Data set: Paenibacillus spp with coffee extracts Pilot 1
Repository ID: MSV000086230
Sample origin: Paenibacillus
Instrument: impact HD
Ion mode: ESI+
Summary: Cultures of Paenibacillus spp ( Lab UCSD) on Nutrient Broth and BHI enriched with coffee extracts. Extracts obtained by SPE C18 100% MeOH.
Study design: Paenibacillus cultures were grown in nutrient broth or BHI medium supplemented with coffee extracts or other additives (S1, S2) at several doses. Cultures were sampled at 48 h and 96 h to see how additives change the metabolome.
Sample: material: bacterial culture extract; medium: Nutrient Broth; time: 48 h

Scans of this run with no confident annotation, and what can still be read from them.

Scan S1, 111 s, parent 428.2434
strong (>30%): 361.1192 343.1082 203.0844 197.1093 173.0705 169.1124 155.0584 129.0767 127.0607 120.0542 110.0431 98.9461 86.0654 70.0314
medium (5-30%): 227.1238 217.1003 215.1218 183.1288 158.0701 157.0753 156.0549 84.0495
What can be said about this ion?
By mass alone: 157.0753 C10H9N2+, 156.0549 C9H6N3+.

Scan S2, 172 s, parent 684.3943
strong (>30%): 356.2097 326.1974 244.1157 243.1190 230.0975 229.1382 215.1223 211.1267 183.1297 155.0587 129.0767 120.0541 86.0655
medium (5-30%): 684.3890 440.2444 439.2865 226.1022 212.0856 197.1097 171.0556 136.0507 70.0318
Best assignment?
Unassigned.

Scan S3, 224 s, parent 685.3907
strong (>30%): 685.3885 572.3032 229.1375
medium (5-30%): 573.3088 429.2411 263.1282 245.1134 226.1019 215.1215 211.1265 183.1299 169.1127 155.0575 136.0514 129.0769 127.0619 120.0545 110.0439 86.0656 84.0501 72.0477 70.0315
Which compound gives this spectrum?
No confident match or formula.

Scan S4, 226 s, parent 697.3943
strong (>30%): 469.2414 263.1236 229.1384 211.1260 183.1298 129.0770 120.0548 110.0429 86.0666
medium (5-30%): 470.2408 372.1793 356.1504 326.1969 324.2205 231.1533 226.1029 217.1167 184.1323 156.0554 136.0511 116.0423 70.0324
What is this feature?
By mass alone: 156.0554 C9H6N3+.

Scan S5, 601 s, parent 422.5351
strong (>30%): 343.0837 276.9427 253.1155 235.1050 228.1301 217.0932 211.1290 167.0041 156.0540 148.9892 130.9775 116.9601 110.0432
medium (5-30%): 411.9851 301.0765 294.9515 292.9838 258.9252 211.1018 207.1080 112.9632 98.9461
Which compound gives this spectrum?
Reads as inorganic or metal-containing ion. This scan alone may not settle the call. (p = 0.73)
